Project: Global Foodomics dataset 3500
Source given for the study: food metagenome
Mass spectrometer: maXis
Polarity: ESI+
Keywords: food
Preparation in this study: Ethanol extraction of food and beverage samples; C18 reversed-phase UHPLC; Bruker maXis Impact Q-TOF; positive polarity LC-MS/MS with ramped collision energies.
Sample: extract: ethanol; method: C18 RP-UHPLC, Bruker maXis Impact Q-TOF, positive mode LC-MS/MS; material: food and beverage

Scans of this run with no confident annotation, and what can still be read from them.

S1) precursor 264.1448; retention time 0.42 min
85.0300 : 34
87.0330 : 15
126.0558 : 10 (C6H8NO2+)
128.1093 : 9
131.0586 : 19
132.1035 : 6 (C6H14NO2+)
136.0437 : 4
145.0480 : 5
154.0501 : 5
158.0769 : 6
182.1166 : 30
183.1211 : 7
190.0696 : 5
200.1284 : 100 (C10H18NO3+ (CH2O2 + H2O lost))
201.1319 : 5
228.1226 : 20
246.1330 : 11
262.1658 : 12
ID: Ion formula C11H22NO6+; adduct and structure open. A better scan would help confirm this. Confidence 0.94.

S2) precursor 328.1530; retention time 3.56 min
184.0887 : 4
255.0883 : 100 (C13H14NNaO3+•)
256.0912 : 19
273.0986 : 43 (C13H16NNaO4+•)
274.1059 : 8 (C13H17NNaO4+ (C4H6 lost))
286.1336 : 13
328.1497 : 6
ID: Tentative composition C17H23NNaO4+. Another ion of the same compound would help confirm this. Confidence 0.68.

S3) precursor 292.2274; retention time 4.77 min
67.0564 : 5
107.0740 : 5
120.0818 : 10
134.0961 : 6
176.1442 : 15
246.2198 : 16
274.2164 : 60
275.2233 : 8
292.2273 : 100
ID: Ion formula C18H30NO2+; adduct and structure open. A better scan would help confirm this.
